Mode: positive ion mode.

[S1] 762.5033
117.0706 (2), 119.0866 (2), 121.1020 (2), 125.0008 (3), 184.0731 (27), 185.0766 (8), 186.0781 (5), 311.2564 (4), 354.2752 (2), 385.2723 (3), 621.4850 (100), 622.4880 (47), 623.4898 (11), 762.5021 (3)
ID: Ion formula C43H73NO8P+; adduct and structure open. Retention 14.1 min. CE 15.

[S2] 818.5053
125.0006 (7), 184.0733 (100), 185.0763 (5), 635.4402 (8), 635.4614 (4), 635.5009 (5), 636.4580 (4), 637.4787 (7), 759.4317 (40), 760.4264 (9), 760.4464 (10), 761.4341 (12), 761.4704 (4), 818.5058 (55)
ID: Probably PC 36:5, C44H78NO8P, as [M+K]+. This ion alone may not settle the call. Estimated probability 0.86. Retention 14.9 min. CE 15.

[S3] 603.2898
105.0707 (23, C8H9+), 145.1012 (17, C11H13+), 155.0106 (51, C3H8O5P+), 171.1171 (25, C13H15+), 185.1317 (23, C14H17+), 189.1644 (24, C14H21+), 203.1792 (23, C15H23+), 269.2256 (100, C20H29+), 270.2285 (24), 287.2361 (96, C20H31O+), 288.2402 (24), 361.2732 (42, C23H37O3+), 441.2351 (17), 603.2887 (22, precursor)
ID: Best ion formula, uncertain: C29H48O11P+. Estimated probability 0.73. Retention 14.8 min. CE 15.

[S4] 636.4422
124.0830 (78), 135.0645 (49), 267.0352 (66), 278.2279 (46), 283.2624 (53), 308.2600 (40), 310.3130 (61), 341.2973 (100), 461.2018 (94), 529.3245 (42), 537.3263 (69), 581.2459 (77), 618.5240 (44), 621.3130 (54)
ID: Unknown. The spectrum may be mixed. Retention 15.2 min. CE 15.

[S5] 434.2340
105.0705 (68, C8H9+), 117.0700 (52, C9H9+), 129.0699 (71, C10H9+), 131.0859 (100, C10H11+), 133.1021 (48, C10H13+), 143.0855 (53, C11H11+), 145.1018 (70, C11H13+), 157.1024 (52, C12H13+), 159.1164 (55, C12H15+), 171.1172 (45, C13H15+), 173.1328 (43, C13H17+), 267.2105 (47, C20H27+), 281.2253 (63, C21H29+), 309.2204 (53, C22H29O+)
ID: Tentatively the lipid FA 22:7 amide of taurine (C24H35NO4S, [M+H]+). Estimated probability 0.86. Retention 15.0 min. CE 15.

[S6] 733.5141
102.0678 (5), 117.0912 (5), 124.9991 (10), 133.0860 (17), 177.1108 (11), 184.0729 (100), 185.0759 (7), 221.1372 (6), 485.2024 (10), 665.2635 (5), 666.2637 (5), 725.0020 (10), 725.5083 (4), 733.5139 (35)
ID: Likely multiply charged ion. This ion alone may not settle the call. Estimated probability 0.90. Retention 14.5 min. CE 15.

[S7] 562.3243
104.1074 (99, C5H14NO+), 155.0102 (12), 184.0714 (21), 341.3049 (46, C21H41O3+), 431.2201 (29), 445.2384 (29), 489.2233 (30), 490.2275 (13), 502.2938 (14), 503.2447 (86), 503.2577 (39, C23H45KO7P+ (C3H9N lost)), 504.2498 (100, C22H44KNO7P+ (C4H10 lost)), 505.2506 (38), 562.3265 (56, precursor)
ID: Probably LPC 18:0 or its isomer PC O-18:0, C26H54NO7P, as [M+K]+. This ion alone may not settle the call. Estimated probability 0.78. Retention 13.8 min. CE 15.

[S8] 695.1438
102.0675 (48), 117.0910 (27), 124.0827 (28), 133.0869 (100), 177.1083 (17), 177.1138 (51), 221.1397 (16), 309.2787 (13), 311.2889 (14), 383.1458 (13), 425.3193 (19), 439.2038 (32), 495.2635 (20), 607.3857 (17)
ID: Small ions: 133.0869 C6H13O3+. The spectrum may be mixed. Retention 15.1 min. CE 15.

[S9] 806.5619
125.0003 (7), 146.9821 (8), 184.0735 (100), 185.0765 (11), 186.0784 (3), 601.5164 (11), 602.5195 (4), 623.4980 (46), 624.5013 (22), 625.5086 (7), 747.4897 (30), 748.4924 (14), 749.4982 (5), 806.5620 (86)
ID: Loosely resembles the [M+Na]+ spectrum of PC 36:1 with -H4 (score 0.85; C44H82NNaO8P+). Losses from the precursor: C3H9N to 747.4897. Retention 14.4 min. CE 15.

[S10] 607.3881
251.0465 (6, C12H12O4P+), 327.0772 (76, C18H16O4P+), 328.0809 (13), 383.1389 (48, C22H24O4P+), 384.1416 (10), 439.2014 (65, C26H32O4P+), 440.2051 (17), 495.2640 (100, C30H40O4P+), 496.2673 (31), 497.2690 (4), 551.3260 (26, C34H48O4P+ (C4H8 lost)), 552.3285 (10), 553.3336 (2), 607.3884 (7, precursor)
ID: C38H56O4P+; most likely C38H55O4P as [M+H]+. No structure assigned. Class: Organic phosphoric acids and derivatives. Estimated probability 0.84. Retention 15.0 min. CE 15.
Possible structures for C38H55O4P [M+H]+ (probability): CC(C)(C)c1ccc(OP(=O)(Oc2ccc(C(C)(C)C)cc2C(C)(C)C)Oc2ccc(C(C)(C)C)cc2C(C)(C)C)cc1 (in silico) 0.20 | not listed 0.80

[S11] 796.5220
125.0000 (7), 184.0736 (100), 185.0765 (5), 575.5010 (5), 613.4717 (8), 614.4797 (5), 615.4921 (6), 617.4524 (7), 737.4486 (69, C39H71KO8P+ (C3H9N lost)), 738.4395 (9), 738.4567 (23, C39H72KO8P+•), 739.4463 (6), 739.4613 (10), 796.5217 (100, precursor)
ID: Probably PC 34:2, C42H80NO8P, as [M+K]+. This ion alone may not settle the call. Estimated probability 0.88. Retention 14.4 min. CE 15.

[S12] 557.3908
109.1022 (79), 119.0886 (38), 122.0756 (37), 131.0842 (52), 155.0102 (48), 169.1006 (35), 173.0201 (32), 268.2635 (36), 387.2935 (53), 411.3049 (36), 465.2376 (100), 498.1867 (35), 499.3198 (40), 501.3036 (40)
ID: Small ions: 109.1022 C8H13+. The spectrum may be mixed. Retention 15.3 min. CE 15.

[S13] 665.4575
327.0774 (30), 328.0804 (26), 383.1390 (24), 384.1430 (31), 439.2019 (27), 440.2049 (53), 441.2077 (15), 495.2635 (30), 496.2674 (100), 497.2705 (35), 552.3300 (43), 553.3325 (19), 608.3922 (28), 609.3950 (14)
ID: Best ion formula, uncertain: C42H64O4P+. What was isolated is the M+2 isotope of that ion. Retention 15.0 min. CE 15.

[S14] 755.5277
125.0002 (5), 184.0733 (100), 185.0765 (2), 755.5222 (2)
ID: Likely multiply charged ion. This ion alone may not settle the call. Estimated probability 0.90. Retention 14.5 min. CE 15.

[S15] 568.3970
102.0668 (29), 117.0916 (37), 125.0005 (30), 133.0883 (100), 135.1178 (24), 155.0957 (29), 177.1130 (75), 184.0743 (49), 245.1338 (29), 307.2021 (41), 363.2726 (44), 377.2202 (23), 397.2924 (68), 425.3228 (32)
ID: Small ions: 135.1178 C10H15+. The spectrum may be mixed. Retention 14.4 min. CE 15.

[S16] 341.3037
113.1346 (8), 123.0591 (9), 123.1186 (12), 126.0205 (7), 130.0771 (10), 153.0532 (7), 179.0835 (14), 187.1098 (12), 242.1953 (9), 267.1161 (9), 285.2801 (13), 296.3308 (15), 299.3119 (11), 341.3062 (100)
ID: Best ion formula, uncertain: C21H41O3+. Possibly formed in the source. Retention 14.9 min. CE 15.

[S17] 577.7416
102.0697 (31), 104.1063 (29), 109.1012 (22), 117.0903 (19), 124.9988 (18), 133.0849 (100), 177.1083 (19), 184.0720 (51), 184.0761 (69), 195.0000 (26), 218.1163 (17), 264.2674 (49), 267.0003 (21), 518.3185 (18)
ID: Small ions: 109.1012 C8H13+, 104.1063 C5H14NO+. The spectrum may be mixed. Retention 15.3 min. CE 15.

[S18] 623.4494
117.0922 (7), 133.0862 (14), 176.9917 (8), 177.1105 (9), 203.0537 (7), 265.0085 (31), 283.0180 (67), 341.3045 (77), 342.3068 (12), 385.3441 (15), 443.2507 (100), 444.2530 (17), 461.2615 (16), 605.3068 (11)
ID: Small ions: 117.0922 C6H13O2+. The spectrum may be mixed. Retention 14.6 min. CE 15.

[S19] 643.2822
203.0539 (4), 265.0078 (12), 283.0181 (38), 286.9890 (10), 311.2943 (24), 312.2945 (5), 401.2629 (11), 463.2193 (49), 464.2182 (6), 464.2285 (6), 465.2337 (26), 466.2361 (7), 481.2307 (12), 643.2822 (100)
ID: Ion formula C29H49NaO12P+; adduct and structure open. Retention 14.7 min. CE 15.

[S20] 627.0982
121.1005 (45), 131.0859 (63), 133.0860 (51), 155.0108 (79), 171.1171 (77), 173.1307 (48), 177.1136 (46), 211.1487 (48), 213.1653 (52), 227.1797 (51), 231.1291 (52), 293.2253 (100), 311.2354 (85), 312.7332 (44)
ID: Small ions: 171.1171 C13H15+, 131.0859 C10H11+. The spectrum may be mixed. Retention 14.4 min. CE 15.

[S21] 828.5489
125.0007 (7, C2H6O4P+), 184.0735 (100, C5H15NO4P+), 185.0763 (6), 645.4774 (4), 646.4799 (1), 647.4786 (3), 647.4957 (3), 648.4954 (2), 649.5130 (3), 769.4760 (1), 770.4700 (2), 771.4858 (2), 773.5004 (1), 828.5471 (23, precursor)
ID: Probably PC 40:9, C48H78NO8P, as [M+H]+. Estimated probability 0.84. Retention 13.9 min. CE 15.

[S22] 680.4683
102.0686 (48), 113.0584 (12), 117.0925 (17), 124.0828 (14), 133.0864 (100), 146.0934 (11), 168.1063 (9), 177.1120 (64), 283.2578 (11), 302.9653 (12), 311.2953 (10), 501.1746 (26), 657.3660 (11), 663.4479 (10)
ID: Small ions: 117.0925 C6H13O2+. The spectrum may be mixed. Retention 15.1 min. CE 15.

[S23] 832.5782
146.9820 (8, C2H5NaO4P+), 184.0735 (10), 341.3045 (5, C21H41O3+), 489.2353 (3), 627.5313 (6), 628.5347 (3), 648.4945 (4), 649.5135 (82), 650.5171 (38), 651.5208 (9), 773.5059 (40, C43H75NaO8P+ (C3H9N lost)), 774.5090 (23, C42H74NNaO8P+ (C4H10 lost)), 775.5111 (5), 832.5787 (100, precursor)
ID: Best ion formula, uncertain: C46H84NNaO8P+. Estimated probability 0.59. Retention 13.9 min. CE 15.

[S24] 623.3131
176.9912 (6), 203.0539 (15, C6H12NaO6+), 265.0087 (15, C6H11NaO8P+), 265.0152 (3), 283.0185 (45, C6H13NaO9P+), 311.2940 (11, C20H39O2+), 341.3046 (46, C21H41O3+), 342.3092 (12), 381.2985 (4), 443.2512 (63), 444.2463 (3), 444.2564 (12), 461.2594 (12), 623.3132 (100, precursor)
ID: Ion formula C27H53NaO12P+; adduct and structure open. Estimated probability 0.99. Retention 14.8 min. CE 15.

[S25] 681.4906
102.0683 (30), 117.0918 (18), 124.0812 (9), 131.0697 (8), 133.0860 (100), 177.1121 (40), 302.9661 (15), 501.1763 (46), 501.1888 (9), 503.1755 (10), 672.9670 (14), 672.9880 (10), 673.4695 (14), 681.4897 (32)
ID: Likely siloxane background ion. This scan alone may not settle the call. Estimated probability 0.93. Retention 15.4 min. CE 15.

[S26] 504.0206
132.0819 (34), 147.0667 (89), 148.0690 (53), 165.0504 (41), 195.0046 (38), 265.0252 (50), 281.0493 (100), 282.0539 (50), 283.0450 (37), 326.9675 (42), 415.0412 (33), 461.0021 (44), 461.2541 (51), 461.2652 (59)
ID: Small ions: 132.0819 C9H10N+. The spectrum may be mixed. Retention 14.5 min. CE 15.

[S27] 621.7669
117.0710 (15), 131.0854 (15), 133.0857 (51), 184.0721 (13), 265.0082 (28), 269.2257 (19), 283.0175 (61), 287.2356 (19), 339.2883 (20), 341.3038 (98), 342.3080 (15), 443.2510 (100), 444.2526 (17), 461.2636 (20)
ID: Small ions: 131.0854 C10H11+, 117.0710 C9H9+. The spectrum may be mixed. Retention 15.2 min. CE 15.

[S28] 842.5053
162.9557 (3, C2H5KO4P+), 184.0729 (28), 621.4893 (3), 659.4357 (6), 659.4520 (6), 660.4595 (3), 661.4717 (4), 783.4323 (64), 784.4354 (35, C42H68KNO8P+ (C4H10 lost)), 785.4247 (6), 785.4432 (9, C42H69KNO8P+•), 786.4531 (3, C42H70KNO8P+ (C4H8 lost)), 824.5762 (2), 842.5054 (100, precursor)
ID: Best ion formula, uncertain: C46H78KNO8P+. This ion alone may not settle the call. Estimated probability 0.63. Retention 14.7 min. CE 15.

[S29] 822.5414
124.9998 (6), 146.9827 (6), 184.0733 (100), 185.0767 (4), 638.4818 (5), 639.4908 (10), 641.5033 (4), 643.4667 (54), 763.4643 (57, C41H73KO8P+ (C3H9N lost)), 764.4688 (20), 765.4719 (14, C40H73KNO8P+•), 766.4578 (3), 767.4581 (24), 822.5403 (91, precursor)
ID: Tentatively the lipid PC 36:3 (C44H82NO8P, [M+K]+). This ion alone may not settle the call. Estimated probability 0.63. Retention 14.2 min. CE 15.

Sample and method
MS platform: Waters SYNAPT G2-S
